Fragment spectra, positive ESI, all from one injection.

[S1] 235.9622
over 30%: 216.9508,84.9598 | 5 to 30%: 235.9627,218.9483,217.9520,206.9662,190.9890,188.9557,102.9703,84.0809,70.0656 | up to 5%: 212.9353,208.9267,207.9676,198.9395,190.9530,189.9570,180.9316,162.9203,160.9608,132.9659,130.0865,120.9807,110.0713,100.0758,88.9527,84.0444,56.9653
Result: Reads as inorganic or metal-containing ion. tR 0.2 min.

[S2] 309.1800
over 30%: 274.0921,183.0762 [C8H11N2O3+],167.0339 [C8H7O4+],147.1128 [C6H15N2O2+],136.0756 [C8H10NO+],130.0864 [C6H12NO2+],129.1022 [C6H13N2O+],121.0284 [C7H5O2+],86.0966 [C5H12N+],84.0810 [C5H10N+],84.0447 [C4H6NO+],72.0811 [C4H10N+],70.0655 [C4H8N+] | 5 to 30%: 292.1031,274.9047,232.0815,215.0550,197.0447,196.0605 [C9H10NO4+],179.0337 [C9H7O4+],175.1194,170.0638,151.0390 [C8H7O3+],138.0548 [C7H8NO2+],130.0499 [C5H8NO3+],129.1387 [C7H17N2+],128.0707 [C6H10NO2+],126.0549 [C6H8NO2+],116.0706 [C5H10NO2+],112.0394 [C5H6NO2+],110.0714,102.0551 [C4H8NO2+],85.0287 [C4H5O2+],81.0336 [C5H5O+],74.0605 [C3H8NO+],60.0449 [C2H6NO+]
Result: Ion formula probably C16H25N2O4+. The call may need more than this one scan. tR 0.3 min.

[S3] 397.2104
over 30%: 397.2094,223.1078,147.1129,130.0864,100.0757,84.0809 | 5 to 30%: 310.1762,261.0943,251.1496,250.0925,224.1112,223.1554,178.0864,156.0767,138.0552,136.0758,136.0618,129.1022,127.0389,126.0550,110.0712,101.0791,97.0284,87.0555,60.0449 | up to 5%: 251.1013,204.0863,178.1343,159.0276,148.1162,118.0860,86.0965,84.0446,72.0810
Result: Low-mass fragments fit 87.0555 C3H7N2O+, 84.0809 C5H10N+, 60.0449 C2H6NO+. Commonly read as 84.0809 (lysine or pipecolate immonium), though other structures fit. No formula scored well. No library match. tR 0.3 min.

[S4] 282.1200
over 30%: 282.1191 [precursor],150.0774 [C6H8N5+],136.0757 [C8H10NO+],136.0618 [C5H6N5+],84.0810 [C5H10N+],72.0812 [C4H10N+] | 5 to 30%: 265.0809,204.0868 [C9H10N5O+ loss of C2H6O3],186.0759 [C8H12NO4+ loss of C3H4N4],175.1192,166.0724 [C6H8N5O+],147.1129,144.0657 [C6H10NO3+],138.0547 [C7H8NO2+],130.0862 [C6H12NO2+],129.1022 [C6H13N2O+],126.0552 [C6H8NO2+],114.0551 [C5H8NO2+],110.0712 [C5H8N3+],102.0551 [C4H8NO2+],97.0285 [C5H5O2+],86.0967 [C5H12N+],85.0286 [C4H5O2+],84.0446 [C4H6NO+],81.0336 [C5H5O+],74.0603 [C3H8NO+],70.0654 [C4H8N+],60.0449 [C2H6NO+],56.0501 [C3H6N+] | up to 5%: 218.0487,137.0456 [C5H5N4O+],116.0704 [C5H10NO2+],99.0442 [C5H7O2+],96.0444 [C5H6NO+],88.0396 [C3H6NO2+],69.0340 [C4H5O+]
Result: Ion formula probably C11H16N5O4+. This scan alone may not settle the call. tR 0.3 min.

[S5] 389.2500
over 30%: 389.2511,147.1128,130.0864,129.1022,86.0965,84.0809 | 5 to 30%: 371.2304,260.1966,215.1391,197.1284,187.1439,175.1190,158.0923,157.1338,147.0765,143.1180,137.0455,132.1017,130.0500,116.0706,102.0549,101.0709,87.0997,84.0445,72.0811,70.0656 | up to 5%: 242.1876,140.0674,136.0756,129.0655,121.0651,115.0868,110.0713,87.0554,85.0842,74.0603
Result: Low-mass fragments fit 147.1128 C6H15N2O2+, 130.0500 C5H8NO3+, 116.0706 C5H10NO2+, 102.0549 C4H8NO2+, 101.0709 C4H9N2O+, 86.0965 C5H12N+, 84.0809 C5H10N+, 84.0445 C4H6NO+, 72.0811 C4H10N+, 70.0656 C4H8N+. Commonly read as 86.0965 (leucine or isoleucine immonium), 84.0809 (lysine or pipecolate immonium), 70.0656 (proline immonium), though other structures fit. Candidate ion formulas, none certain: C16H33N6O5+, score 0.09. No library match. tR 0.4 min.

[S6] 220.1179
over 30%: 220.1181 [precursor],202.1073 [C9H16NO4+ loss of H2O],175.0866,158.0602,150.0584,142.0862 [C7H12NO2+ loss of C2H6O3],114.0914 [C6H12NO+],100.0757 [C5H10NO+],98.0601 [C5H8NO+],97.0649 [C6H9O+],86.0965 [C5H12N+],74.0603 [C3H8NO+] | 5 to 30%: 203.0816,184.0969 [C9H14NO3+ loss of 2 H2O],173.1286,160.0967 [C7H14NO3+ loss of C2H4O2],158.0806 [C7H12NO3+ loss of C2H6O2],157.0762,140.0706 [C7H10NO2+ loss of C2H8O3],136.0755 [C8H10NO+ loss of CH8O4],133.0317,132.0443 [C8H6NO+ loss of CH12O4],130.0651 [C9H8N+ loss of H10O5],125.0598 [C7H9O2+ loss of C2H9NO3],120.0809 [C8H10N+],118.0861 [C5H12NO2+],116.0707 [C5H10NO2+],104.0530,102.0550 [C4H8NO2+],99.0441 [C5H7O2+],90.9767,84.0809 [C5H10N+],72.0811 [C4H10N+],70.0655 [C4H8N+],60.0449 [C2H6NO+],56.0500 [C3H6N+]
Result: Likely formula C9H17NO5 ([M+H]+, ion C9H18NO5+). tR 0.4 min.

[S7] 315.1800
over 30%: 315.1777 [precursor],272.1712 [C11H22N5O3+ loss of HNCO],251.0962,129.1024 [C6H13N2O+],122.0712 [C6H8N3+],116.0705 [C5H10NO2+],110.0714 [C5H8N3+],86.0965 [C5H12N+],84.0809 [C5H10N+],72.0811 [C4H10N+],70.0655 [C4H8N+] | 5 to 30%: 273.1745,269.1059,268.0959,255.1435 [C11H19N4O3+ loss of CH4N2O],244.1644,239.1028,220.0770,218.1248 [C7H16N5O3+ loss of C5H7NO],210.0698,200.1395 [C9H18N3O2+],197.1283 [C10H17N2O2+],196.1456 [C10H18N3O+],175.1190 [C6H15N4O2+],158.0925 [C6H12N3O2+],156.1383 [C9H18NO+],147.1130 [C6H15N2O2+],139.0977 [C6H11N4+],130.0860 [C6H12NO2+],129.0661 [C5H9N2O2+],123.0555 [C6H7N2O+],115.0865 [C5H11N2O+],102.0547 [C4H8NO2+],88.0394 [C3H6NO2+],84.0446 [C4H6NO+],60.0564
Result: Ion formula probably C12H23N6O4+. tR 0.4 min.

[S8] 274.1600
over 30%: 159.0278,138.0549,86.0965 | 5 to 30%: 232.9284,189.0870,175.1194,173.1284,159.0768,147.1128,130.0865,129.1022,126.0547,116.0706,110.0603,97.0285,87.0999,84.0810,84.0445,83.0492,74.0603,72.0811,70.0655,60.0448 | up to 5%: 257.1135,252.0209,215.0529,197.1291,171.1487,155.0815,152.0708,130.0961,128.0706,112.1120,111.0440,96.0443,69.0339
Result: Low-mass fragments fit 116.0706 C5H10NO2+, 86.0965 C5H12N+, 84.0810 C5H10N+, 84.0445 C4H6NO+, 74.0603 C3H8NO+, 72.0811 C4H10N+, 70.0655 C4H8N+, 60.0448 C2H6NO+. Commonly read as 86.0965 (leucine or isoleucine immonium), 84.0810 (lysine or pipecolate immonium), 84.0445 (glutamate or glutamine fragment), though other structures fit. No formula scored well. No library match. tR 0.4 min.

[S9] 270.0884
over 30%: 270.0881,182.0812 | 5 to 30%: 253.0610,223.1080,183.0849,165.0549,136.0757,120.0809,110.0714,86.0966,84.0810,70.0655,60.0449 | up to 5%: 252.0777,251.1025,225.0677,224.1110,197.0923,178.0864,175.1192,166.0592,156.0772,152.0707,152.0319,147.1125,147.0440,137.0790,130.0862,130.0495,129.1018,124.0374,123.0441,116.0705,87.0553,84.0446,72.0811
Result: Precursor loses NH3 to 253.0610. Candidate ion formulas, none certain: C14H12N3O3+, score 0.65. If right, neutral C14H11N3O3, [M+H]+. Under C14H12N3O3+: assigned ions: 253.0610 C14H9N2O3+, 165.0549 C9H9O3+, 147.0440 C9H7O2+, 84.0446 C4H6NO+, 60.0449 C2H6NO+. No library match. tR 0.5 min.

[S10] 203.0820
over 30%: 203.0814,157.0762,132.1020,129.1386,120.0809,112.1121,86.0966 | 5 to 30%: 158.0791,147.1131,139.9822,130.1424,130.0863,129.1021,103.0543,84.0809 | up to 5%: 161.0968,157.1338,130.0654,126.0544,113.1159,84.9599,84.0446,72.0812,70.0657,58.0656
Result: Ion formula probably C11H11N2O2+. This scan alone may not settle the call. Much of the strong signal is not assigned to this ion. tR 0.7 min.

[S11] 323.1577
over 30%: 124.0758 [C7H10NO+],86.0966 [C5H12N+] | 5 to 30%: 171.0649 [C8H11O4+],157.1333 [C8H17N2O+],136.0618,129.1019 [C6H13N2O+],125.0793,120.0808 [C8H10N+],84.0811 [C5H10N+],70.0654 [C4H8N+] | up to 5%: 305.2102,287.2011,269.1898,251.1798,217.1348,182.0808,147.1131,99.0440,96.0809 [C6H10N+],72.0812 [C4H10N+]
Result: Ion formula probably C16H23N2O5+. tR 2.1 min.

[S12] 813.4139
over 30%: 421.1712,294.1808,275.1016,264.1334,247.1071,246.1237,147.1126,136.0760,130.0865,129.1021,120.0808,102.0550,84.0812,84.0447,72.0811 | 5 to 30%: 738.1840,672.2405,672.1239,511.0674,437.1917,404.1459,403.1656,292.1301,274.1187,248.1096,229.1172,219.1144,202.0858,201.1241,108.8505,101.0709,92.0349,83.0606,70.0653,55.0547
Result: Low-mass fragments fit 147.1126 C6H15N2O2+, 120.0808 C8H10N+, 102.0550 C4H8NO2+, 101.0709 C4H9N2O+, 84.0812 C5H10N+, 84.0447 C4H6NO+, 83.0606 C4H7N2+, 72.0811 C4H10N+, 70.0653 C4H8N+, 55.0547 C4H7+. Commonly read as 120.0808 (phenylalanine immonium), 84.0812 (lysine or pipecolate immonium), 84.0447 (glutamate or glutamine fragment), though other structures fit. No formula scored well. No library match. tR 2.1 min.

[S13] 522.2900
over 30%: 242.1499 [C11H20N3O3+],86.0966 [C5H12N+] | 5 to 30%: 281.1493 [C14H21N2O4+],225.1238 [C11H17N2O3+],147.0766 [C5H11N2O3+],140.0682,136.0758 [C8H10NO+],131.1178 [C6H15N2O+],120.0808 [C8H10N+],110.0712 [C5H8N3+],84.0445 [C4H6NO+],72.0810 [C4H10N+],70.0655 [C4H8N+] | up to 5%: 438.2030,341.2199,324.9469,312.0331,264.3153,260.1593,208.0982,200.1396,182.0813,173.0927,166.0873,143.1181,130.0498,129.1026 [C6H13N2O+],116.0700,101.0710,87.1000,87.0554,84.0809,74.0602
Result: Ion formula probably C25H40N5O7+. This scan alone may not settle the call. tR 2.1 min.

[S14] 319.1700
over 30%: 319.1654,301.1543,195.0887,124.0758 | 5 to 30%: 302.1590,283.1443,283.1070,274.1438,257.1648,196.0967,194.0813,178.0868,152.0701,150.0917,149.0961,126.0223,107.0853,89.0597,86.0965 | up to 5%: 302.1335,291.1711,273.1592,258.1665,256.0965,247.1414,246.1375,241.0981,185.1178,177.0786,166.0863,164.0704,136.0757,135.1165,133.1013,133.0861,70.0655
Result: Low-mass fragments fit 135.1165 C10H15+, 133.1013 C10H13+, 107.0853 C8H11+, 89.0597 C4H9O2+, 86.0965 C5H12N+, 70.0655 C4H8N+. Commonly read as 86.0965 (leucine or isoleucine immonium), though other structures fit. No formula scored well. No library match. tR 2.6 min.

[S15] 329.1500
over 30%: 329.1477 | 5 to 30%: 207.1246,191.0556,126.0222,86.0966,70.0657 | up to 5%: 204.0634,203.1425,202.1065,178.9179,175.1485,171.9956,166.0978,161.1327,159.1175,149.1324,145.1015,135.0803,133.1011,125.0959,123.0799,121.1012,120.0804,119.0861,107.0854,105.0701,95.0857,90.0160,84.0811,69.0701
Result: Low-mass fragments fit 161.1327 C12H17+, 159.1175 C12H15+, 149.1324 C11H17+, 145.1015 C11H13+, 133.1011 C10H13+, 121.1012 C9H13+, 120.0804 C8H10N+, 119.0861 C9H11+, 107.0854 C8H11+, 105.0701 C8H9+, 95.0857 C7H11+, 86.0966 C5H12N+, 84.0811 C5H10N+, 70.0657 C4H8N+, 69.0701 C5H9+. Commonly read as 120.0804 (phenylalanine immonium), 86.0966 (leucine or isoleucine immonium), 84.0811 (lysine or pipecolate immonium), though other structures fit. No formula scored well. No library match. tR 2.6 min.

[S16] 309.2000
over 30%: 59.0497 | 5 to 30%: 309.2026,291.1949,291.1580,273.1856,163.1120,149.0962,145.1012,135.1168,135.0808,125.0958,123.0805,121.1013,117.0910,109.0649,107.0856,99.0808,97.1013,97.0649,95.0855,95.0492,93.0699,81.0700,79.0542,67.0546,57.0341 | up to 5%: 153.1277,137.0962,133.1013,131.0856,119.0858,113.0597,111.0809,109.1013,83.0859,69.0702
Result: Low-mass fragments fit 145.1012 C11H13+, 135.1168 C10H15+, 135.0808 C9H11O+, 121.1013 C9H13+, 107.0856 C8H11+, 99.0808 C6H11O+, 97.1013 C7H13+, 95.0855 C7H11+, 93.0699 C7H9+, 81.0700 C6H9+, 79.0542 C6H7+, 67.0546 C5H7+, 59.0497 C3H7O+, 57.0341 C3H5O+. No formula scored well. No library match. tR 2.9 min.

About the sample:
Sample origin: Mus musculus
MS platform: Q Exactive
Preparation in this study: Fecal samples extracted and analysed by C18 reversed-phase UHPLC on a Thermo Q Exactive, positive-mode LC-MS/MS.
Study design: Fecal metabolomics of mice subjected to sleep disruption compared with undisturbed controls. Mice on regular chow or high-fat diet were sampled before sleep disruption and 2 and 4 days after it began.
Latitude and longitude as deposited: 42.06 N, 87.67 W
Strain: C57BL/6N
Time: day 4 of sleep disruption
Material: feces
Medium: high-fat diet
Treatment: sleep disruption
Method: C18 RP UHPLC, Q Exactive, positive mode
Title: ONR MouseStudy
